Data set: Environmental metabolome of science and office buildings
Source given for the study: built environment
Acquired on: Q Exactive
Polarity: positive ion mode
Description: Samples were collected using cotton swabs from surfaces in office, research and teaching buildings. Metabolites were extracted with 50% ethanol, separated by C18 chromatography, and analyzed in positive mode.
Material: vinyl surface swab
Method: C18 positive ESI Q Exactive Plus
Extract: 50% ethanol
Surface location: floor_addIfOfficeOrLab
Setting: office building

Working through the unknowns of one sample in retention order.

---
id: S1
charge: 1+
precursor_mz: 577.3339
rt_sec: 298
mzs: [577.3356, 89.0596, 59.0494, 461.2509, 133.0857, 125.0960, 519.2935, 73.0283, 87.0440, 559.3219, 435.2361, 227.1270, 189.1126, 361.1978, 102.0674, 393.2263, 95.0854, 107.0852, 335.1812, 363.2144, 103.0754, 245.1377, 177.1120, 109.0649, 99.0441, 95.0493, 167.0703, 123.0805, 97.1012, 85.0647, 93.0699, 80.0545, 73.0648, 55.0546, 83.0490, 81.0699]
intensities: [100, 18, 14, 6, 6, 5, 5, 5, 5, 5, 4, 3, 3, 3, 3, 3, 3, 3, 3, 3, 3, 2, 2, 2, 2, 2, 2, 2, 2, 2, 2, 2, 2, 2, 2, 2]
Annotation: Fragments: 461.2509 C24H38NaO7+, 89.0596 C4H9O2+, 59.0494 C3H7O+. Best ion formula, uncertain: C30H50NaO9+.

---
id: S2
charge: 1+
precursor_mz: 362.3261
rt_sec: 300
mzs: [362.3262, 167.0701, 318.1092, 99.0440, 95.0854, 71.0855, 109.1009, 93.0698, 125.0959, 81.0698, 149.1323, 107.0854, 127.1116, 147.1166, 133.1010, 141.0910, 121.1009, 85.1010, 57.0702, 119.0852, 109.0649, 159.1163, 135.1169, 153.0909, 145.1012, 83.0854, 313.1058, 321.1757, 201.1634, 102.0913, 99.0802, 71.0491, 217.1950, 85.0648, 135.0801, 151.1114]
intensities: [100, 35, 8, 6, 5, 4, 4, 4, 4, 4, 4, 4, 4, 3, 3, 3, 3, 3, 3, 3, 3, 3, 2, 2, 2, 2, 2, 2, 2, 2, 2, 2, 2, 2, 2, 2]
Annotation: Ion formula C20H44NO4+; adduct and structure open. A better scan would help confirm this.

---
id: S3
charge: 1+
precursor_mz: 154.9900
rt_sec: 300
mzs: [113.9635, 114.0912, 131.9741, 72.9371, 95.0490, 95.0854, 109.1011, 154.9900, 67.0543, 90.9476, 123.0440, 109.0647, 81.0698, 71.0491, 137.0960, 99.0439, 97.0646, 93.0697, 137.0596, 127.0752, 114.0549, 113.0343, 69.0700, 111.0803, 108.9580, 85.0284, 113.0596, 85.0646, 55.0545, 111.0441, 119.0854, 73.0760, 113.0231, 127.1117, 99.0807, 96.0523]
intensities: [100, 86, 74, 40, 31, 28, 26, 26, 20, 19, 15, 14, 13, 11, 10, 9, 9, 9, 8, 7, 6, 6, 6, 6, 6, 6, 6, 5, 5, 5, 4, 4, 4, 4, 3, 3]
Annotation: Reads as iron adduct ion (FeC4H7N2O+).
